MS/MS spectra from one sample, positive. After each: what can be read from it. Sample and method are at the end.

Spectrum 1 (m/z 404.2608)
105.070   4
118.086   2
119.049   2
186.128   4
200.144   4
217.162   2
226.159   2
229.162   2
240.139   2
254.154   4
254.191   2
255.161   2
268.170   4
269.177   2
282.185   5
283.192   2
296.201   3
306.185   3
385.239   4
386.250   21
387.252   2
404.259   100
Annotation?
Precursor loses H2O to 386.250. Formula candidates: C27H34NO2+ (88% of fragment height); C24H38NO2S+ (86% of fragment height). The first would be C27H33NO2 as [M+H]+. Assuming C27H34NO2+: assigned ions: 386.250 C27H32NO+, 306.185 C21H24NO+, 296.201 C20H26NO+, 282.185 C19H24NO+, 268.170 C18H22NO+, 254.191 C18H24N+, 254.154 C17H20NO+, 240.139 C16H18NO+, 226.159 C16H20N+, 200.144 C14H18N+, 186.128 C13H16N+, 119.049 C8H7O+, 118.086 C5H12NO2+, 105.070 C8H9+. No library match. RT 3.6 min.

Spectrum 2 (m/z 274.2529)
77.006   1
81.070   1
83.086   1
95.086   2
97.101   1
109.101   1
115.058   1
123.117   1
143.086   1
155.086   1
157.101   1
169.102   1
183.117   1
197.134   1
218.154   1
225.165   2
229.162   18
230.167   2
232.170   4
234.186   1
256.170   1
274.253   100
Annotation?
Tentative composition C19H32N+. RT 3.7 min.

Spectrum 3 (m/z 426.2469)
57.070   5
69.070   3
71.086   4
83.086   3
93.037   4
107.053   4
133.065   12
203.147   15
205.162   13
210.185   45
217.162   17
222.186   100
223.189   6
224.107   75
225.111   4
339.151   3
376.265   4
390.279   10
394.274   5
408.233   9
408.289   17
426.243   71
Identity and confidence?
Small ions: 57.070 C4H9+. Formula candidates: C26H36NO2S+ (77% of fragment height). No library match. RT 3.6 min.

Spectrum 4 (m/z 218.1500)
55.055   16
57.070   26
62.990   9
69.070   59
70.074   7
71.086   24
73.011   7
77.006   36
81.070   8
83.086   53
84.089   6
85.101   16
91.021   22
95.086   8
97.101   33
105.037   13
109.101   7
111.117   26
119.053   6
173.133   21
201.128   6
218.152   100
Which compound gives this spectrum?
Small ions: 111.117 C8H15+, 109.101 C8H13+, 97.101 C7H13+, 95.086 C7H11+, 85.101 C6H13+, 83.086 C6H11+, 81.070 C6H9+, 71.086 C5H11+, 69.070 C5H9+, 57.070 C4H9+, 55.055 C4H7+. Formula: undetermined. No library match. RT 3.5 min.

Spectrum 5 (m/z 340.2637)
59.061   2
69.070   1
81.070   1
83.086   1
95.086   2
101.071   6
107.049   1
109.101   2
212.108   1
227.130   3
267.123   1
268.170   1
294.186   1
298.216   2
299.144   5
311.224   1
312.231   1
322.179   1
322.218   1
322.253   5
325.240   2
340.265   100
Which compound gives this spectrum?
Precursor loses H2O to 322.253, C3H6 to 298.216. Small ions: 109.101 C8H13+, 101.071 C4H9N2O+, 95.086 C7H11+, 83.086 C6H11+, 81.070 C6H9+, 69.070 C5H9+, 59.061 C2H7N2+. Formula: undetermined. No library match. RT 3.7 min.

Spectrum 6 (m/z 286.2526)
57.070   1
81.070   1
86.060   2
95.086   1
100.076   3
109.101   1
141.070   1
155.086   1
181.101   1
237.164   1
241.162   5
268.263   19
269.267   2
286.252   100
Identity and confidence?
Tentative composition C20H32N+. Another ion of the same compound would help confirm this. RT 3.8 min.

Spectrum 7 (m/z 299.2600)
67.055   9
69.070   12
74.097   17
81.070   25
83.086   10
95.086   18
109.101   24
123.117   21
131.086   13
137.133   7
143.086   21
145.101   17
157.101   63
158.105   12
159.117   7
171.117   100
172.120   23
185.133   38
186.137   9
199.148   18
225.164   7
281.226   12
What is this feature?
Small ions: 137.133 C10H17+, 123.117 C9H15+, 109.101 C8H13+, 95.086 C7H11+, 83.086 C6H11+, 81.070 C6H9+, 74.097 C4H12N+, 69.070 C5H9+, 67.055 C5H7+. Formula: undetermined. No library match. RT 3.4 min.

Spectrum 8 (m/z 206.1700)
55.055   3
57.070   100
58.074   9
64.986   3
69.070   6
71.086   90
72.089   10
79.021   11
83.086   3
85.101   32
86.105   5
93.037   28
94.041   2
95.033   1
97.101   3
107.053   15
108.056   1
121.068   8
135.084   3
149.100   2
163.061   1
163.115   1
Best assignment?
Small ions: 85.101 C6H13+, 71.086 C5H11+, 57.070 C4H9+. Formula: undetermined. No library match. RT 3.5 min.

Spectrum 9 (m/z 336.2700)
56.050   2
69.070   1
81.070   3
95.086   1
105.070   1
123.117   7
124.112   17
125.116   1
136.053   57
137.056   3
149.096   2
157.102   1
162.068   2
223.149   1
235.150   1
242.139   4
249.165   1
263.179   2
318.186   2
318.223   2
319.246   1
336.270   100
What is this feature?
Small ions: 124.112 C8H14N+, 123.117 C9H15+, 81.070 C6H9+. Formula: undetermined. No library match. RT 3.8 min.

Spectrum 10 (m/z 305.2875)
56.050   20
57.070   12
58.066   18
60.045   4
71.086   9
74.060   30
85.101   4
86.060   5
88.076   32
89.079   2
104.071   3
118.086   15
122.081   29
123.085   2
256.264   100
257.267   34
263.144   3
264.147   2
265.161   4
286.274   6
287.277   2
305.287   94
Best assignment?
Small ions: 88.076 C4H10NO+, 86.060 C4H8NO+, 74.060 C3H8NO+, 71.086 C5H11+, 58.066 C3H8N+, 57.070 C4H9+, 56.050 C3H6N+. Formula: undetermined. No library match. RT 3.7 min.

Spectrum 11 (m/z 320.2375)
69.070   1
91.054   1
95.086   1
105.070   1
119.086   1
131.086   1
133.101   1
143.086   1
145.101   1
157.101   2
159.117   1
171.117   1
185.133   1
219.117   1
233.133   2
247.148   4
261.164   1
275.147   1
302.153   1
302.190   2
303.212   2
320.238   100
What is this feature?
Tentative composition C23H30N+. Confidence 0.81. RT 3.6 min.
Assigned peaks: 69.070: C5H9+; 91.054: C7H7+; 95.086: C7H11+; 105.070: C8H9+; 119.086: C9H11+; 131.086: C10H11+; 133.101: C10H13+; 143.086: C11H11+; 145.101: C11H13+; 157.101: C12H13+; 159.117: C12H15+; 171.117: C13H15+; 185.133: C14H17+; 219.117: C17H15+; 233.133: C18H17+ (loss of C5H13N); 247.148: C19H19+ (loss of C4H11N); 261.164: C20H21+ (loss of C3H9N); 303.212: C23H27+ (loss of NH3); 320.238: C23H30N+ (precursor)

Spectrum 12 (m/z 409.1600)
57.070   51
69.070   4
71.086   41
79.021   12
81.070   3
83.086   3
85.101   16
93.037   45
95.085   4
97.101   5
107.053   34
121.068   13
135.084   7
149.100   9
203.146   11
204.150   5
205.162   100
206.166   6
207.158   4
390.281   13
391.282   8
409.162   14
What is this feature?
Tentative composition C22H26NaO6+. This scan alone may not settle the call. RT 3.6 min.

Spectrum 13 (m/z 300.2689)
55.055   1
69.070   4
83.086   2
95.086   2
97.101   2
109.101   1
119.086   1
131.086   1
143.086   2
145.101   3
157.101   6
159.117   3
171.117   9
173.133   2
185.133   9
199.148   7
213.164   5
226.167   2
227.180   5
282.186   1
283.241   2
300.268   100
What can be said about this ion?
Tentative composition C21H34N+. Confidence 0.89. RT 3.6 min.
Assigned peaks: 55.055: C4H7+; 69.070: C5H9+; 83.086: C6H11+; 95.086: C7H11+; 97.101: C7H13+; 109.101: C8H13+; 119.086: C9H11+; 131.086: C10H11+; 143.086: C11H11+; 145.101: C11H13+; 157.101: C12H13+; 159.117: C12H15+; 171.117: C13H15+; 173.133: C13H17+; 185.133: C14H17+; 199.148: C15H19+; 213.164: C16H21+ (loss of C5H13N); 227.180: C17H23+ (loss of C4H11N); 283.241: C21H31+ (loss of NH3); 300.268: C21H34N+ (precursor)
Candidates for C21H33N [M+H]+, with the chance of each: CCC1(C)CCCC2(C)c3ccc(C(C)C)cc3C(N)CC12 0.09; CCC(C)c1ccc2c(c1)CCC1C(C)(CN)CCCC21C 0.08; none of these 0.83

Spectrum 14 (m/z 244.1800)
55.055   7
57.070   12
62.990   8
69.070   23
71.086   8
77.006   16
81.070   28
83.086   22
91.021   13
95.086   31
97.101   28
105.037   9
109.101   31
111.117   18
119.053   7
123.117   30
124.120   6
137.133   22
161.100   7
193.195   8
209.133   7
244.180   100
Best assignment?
Small ions: 137.133 C10H17+, 123.117 C9H15+, 111.117 C8H15+, 109.101 C8H13+, 97.101 C7H13+, 95.086 C7H11+, 83.086 C6H11+, 81.070 C6H9+, 71.086 C5H11+, 69.070 C5H9+, 57.070 C4H9+, 55.055 C4H7+. Formula candidates: C15H22N3+ (69% of fragment height). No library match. RT 3.8 min.

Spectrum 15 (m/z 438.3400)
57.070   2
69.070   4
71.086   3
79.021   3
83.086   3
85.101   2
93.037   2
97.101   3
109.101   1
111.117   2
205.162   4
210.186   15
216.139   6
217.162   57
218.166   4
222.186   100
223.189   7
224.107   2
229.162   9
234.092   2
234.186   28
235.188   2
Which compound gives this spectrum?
Formula candidates: C26H48NO2S+ (93% of fragment height). The first would be C26H47NO2S as [M+H]+. Assuming C26H48NO2S+: fragment formulas: 234.186 C15H24NO+, 229.162 C13H25OS+, 222.186 C14H24NO+, 217.162 C12H25OS+, 216.139 C14H18NO+, 210.186 C13H24NO+, 205.162 C11H25OS+. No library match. RT 3.6 min.

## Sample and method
Source given for the study: environmental samples
Acquired on: Q Exactive
Preparation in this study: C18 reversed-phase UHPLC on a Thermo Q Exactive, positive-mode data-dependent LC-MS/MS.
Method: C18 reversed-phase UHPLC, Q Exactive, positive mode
Project: EMP 500 Metabolomics
Tags: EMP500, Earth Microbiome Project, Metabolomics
